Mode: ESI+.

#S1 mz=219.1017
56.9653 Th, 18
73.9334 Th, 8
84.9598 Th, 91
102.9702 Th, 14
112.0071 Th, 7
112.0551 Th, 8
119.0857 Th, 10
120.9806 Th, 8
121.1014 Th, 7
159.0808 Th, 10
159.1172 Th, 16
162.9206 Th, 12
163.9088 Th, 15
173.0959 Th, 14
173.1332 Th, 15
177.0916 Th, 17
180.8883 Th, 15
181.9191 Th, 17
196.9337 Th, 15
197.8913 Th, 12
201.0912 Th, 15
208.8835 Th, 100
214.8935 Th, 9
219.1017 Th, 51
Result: Tentative composition C13H15O3+. The call may need more than this one scan. Much of the strong signal is not assigned to this ion. tR 737 s.

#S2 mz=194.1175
58.0656 Th, 15 C3H8N+
75.9257 Th, 1
84.9596 Th, 1
107.0489 Th, 2
107.0857 Th, 1
111.9686 Th, 1
112.9768 Th, 1
121.1015 Th, 1
131.9743 Th, 2
135.0441 Th, 52 C8H7O2+ (loss of C3H9N)
136.0472 Th, 1
138.0664 Th, 9
141.9704 Th, 4
147.1172 Th, 1
149.0960 Th, 2
170.9139 Th, 6
170.9728 Th, 2
184.9308 Th, 2
188.9245 Th, 24
194.1175 Th, 100 C11H16NO2+ precursor
Result: [M]+ of C11H16NO2; a weak lead is (4-carboxyphenyl)methyl-trimethylazanium, C[N+](C)(C)Cc1ccc(C(=O)O)cc1 or something close to it. (p = 0.51). tR 738 s.
Ranked candidates for C11H16NO2 [M]+: (4-carboxyphenyl)methyl-trimethylazanium, C[N+](C)(C)Cc1ccc(C(=O)O)cc1 (48%); (3-carboxyphenyl)methyl-trimethylazanium, C[N+](C)(C)Cc1cccc(C(=O)O)c1 (3%); not listed (49%)

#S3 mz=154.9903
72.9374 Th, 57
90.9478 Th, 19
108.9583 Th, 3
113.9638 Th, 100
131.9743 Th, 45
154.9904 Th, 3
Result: Likely inorganic or metal-containing ion. (p = 0.80). tR 742 s.

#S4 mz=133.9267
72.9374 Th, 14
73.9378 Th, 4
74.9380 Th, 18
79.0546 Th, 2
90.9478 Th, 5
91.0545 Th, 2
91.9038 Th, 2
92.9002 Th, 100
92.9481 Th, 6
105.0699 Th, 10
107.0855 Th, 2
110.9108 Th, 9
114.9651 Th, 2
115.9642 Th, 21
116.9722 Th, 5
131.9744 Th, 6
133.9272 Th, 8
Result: Likely inorganic or metal-containing ion. (p = 0.80). tR 743 s.

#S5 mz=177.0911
55.9349 Th, 11
58.0384 Th, 5
69.0338 Th, 6 C4H5O+
72.0631 Th, 5
88.0217 Th, 8
93.0701 Th, 8 C7H9+ (loss of C4H4O2)
105.0697 Th, 9 C8H9+ (loss of C3H4O2)
107.0852 Th, 7 C8H11+ (loss of C3H2O2)
121.0647 Th, 11 C8H9O+ (loss of C3H4O)
121.1014 Th, 8 C9H13+ (loss of C2O2)
128.9507 Th, 33
131.0489 Th, 7 C9H7O+ (loss of C2H6O)
131.0859 Th, 27 C10H11+ (loss of CH2O2)
131.9738 Th, 9
133.1007 Th, 10 C10H13+ (loss of CO2)
135.0804 Th, 12 C9H11O+ (loss of C2H2O)
135.1169 Th, 7
135.9455 Th, 11
146.9613 Th, 33
149.0599 Th, 13 C9H9O2+ (loss of C2H4)
149.0966 Th, 26 C10H13O+ (loss of CO)
149.9853 Th, 10
153.9559 Th, 10
159.0439 Th, 9
159.0804 Th, 29 C11H11O+ (loss of H2O)
159.1174 Th, 7
172.9540 Th, 8
177.0907 Th, 100 C11H13O2+ precursor
Result: The ion is C11H13O2+. (p = 0.99). tR 743 s.

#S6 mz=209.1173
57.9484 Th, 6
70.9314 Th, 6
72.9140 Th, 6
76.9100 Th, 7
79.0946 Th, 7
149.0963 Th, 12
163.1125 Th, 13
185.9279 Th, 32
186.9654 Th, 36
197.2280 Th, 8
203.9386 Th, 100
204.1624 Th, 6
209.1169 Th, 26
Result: Tentative composition C12H17O3+. Much of the strong signal is not assigned to this ion. tR 745 s.

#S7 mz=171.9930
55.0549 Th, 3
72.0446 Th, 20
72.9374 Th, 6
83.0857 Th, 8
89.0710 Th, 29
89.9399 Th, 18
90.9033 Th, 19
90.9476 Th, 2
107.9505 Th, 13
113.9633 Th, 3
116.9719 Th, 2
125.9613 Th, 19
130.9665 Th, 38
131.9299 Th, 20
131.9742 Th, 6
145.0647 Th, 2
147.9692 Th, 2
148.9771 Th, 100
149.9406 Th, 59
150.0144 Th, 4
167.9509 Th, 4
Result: Likely inorganic or metal-containing ion. (p = 0.80). tR 745 s.

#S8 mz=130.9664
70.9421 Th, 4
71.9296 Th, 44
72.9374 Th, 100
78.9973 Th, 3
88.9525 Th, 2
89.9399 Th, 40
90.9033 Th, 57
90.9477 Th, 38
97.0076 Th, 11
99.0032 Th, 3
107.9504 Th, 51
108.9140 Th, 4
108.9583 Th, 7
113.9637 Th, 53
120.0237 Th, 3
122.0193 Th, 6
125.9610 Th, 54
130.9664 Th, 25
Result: Likely inorganic or metal-containing ion. (p = 0.80). tR 745 s.

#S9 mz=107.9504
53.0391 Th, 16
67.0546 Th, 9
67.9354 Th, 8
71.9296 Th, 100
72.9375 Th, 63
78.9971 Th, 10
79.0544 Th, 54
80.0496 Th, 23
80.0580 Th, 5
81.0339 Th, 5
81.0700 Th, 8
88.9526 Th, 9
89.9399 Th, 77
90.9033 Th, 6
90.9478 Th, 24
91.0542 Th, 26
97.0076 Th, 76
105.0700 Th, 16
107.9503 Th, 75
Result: Likely inorganic or metal-containing ion. (p = 0.80). tR 745 s.

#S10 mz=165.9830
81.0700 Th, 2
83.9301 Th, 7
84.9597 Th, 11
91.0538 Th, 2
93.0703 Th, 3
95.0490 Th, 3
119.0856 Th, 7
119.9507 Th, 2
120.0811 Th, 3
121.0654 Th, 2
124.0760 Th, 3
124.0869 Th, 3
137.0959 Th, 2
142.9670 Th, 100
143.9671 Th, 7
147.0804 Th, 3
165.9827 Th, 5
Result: Likely inorganic or metal-containing ion. (p = 0.80). tR 746 s.

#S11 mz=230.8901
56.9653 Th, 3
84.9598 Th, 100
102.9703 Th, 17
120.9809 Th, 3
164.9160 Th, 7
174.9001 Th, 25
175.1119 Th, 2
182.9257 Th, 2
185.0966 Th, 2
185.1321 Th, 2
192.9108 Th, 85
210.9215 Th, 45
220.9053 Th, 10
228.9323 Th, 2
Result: Likely inorganic or metal-containing ion. (p = 0.80). tR 750 s.

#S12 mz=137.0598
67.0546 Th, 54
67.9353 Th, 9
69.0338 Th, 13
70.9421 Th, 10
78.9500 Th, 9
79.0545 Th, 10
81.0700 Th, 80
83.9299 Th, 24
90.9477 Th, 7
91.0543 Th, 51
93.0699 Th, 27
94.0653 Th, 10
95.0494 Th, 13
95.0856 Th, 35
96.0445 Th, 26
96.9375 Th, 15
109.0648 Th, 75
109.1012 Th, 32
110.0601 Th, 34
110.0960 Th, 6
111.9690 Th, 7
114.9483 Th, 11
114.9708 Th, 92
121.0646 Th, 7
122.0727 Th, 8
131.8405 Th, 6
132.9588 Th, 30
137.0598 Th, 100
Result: The ion is C8H9O2+. tR 750 s.

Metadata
Mass spectrometer: Q Exactive
Study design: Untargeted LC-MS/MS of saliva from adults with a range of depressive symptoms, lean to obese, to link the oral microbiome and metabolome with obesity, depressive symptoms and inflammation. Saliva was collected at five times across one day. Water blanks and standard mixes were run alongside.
Run type: blank
Dataset: SEED - Saliva Dataset
